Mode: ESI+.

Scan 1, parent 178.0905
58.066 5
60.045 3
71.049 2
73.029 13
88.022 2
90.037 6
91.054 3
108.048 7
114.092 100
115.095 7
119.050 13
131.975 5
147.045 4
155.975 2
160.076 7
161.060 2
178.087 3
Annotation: Ion formula probably C7H16NO2S+. This spectrum alone may not be enough to confirm it. Retention 0.6 min.
Assigned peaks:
- 114.092 C6H12NO+
- 108.048 C3H10NOS+
- 90.037 C3H8NS+
- 73.029 C3H5O2+
- 58.066 C3H8N+

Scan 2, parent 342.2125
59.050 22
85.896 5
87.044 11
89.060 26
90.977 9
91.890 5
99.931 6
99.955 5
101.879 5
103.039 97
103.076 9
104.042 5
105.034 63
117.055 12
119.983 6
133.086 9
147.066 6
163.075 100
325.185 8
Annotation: Likely formula C14H28O8 ([M+NH4]+, ion C14H32NO8+). This scan alone may not settle the call. Retention 2.6 min.
Candidates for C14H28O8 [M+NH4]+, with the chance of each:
- COCCOCCOCCOCCOCCOCC(=O)OC, p=44%
- COCCOCCOCCOCCOCCOCCC(=O)O, p=3%
- none of these, p=53%
Assigned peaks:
- 163.075 C10H11O2+
- 147.066 C6H11O4+
- 133.086 C6H13O3+
- 117.055 C5H9O3+
- 105.034 C7H5O+
- 103.076 C5H11O2+
- 103.039 C4H7O3+
- 89.060 C4H9O2+
- 87.044 C4H7O2+
- 59.050 C3H7O+

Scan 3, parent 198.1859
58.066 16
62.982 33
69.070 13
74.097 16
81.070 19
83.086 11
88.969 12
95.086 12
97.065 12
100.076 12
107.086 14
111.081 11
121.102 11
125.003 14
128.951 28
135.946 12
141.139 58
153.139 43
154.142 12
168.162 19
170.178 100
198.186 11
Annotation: Ion formula probably C12H24NO+. Another ion of the same compound would help confirm this. Some main peaks are unassigned, so the spectrum may be mixed. Retention 3.6 min.

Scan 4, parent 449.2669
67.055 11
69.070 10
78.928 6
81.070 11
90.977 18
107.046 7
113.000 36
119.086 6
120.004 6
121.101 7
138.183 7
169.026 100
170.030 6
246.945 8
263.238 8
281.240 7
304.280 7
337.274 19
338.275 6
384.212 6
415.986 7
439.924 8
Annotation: Tentatively CCCCCC=CCC=CCCCCCCCC(=O)OCC(O)COP(=O)(O)OC or a related isomer (C22H41O7P, [M+H]+). Retention 6.0 min.
Candidates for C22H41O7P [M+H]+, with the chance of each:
- CCCCCC=CCC=CCCCCCCCC(=O)OCC(O)COP(=O)(O)OC, p=68%
- none of these, p=32%
Assigned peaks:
- 337.274 C21H37O3+
- 263.238 C18H31O+
- 169.026 C4H10O5P+
- 121.101 C9H13+
- 119.086 C9H11+
- 113.000 CH6O4P+
- 81.070 C6H9+
- 69.070 C5H9+
- 67.055 C5H7+

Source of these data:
Species: Homo sapiens
MS platform: Q Exactive
Study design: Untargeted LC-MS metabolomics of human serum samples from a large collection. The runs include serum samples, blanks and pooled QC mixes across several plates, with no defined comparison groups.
Sample: material: serum
Data set: U19 T1000 Serum Untargeted Metabolomics
Accession: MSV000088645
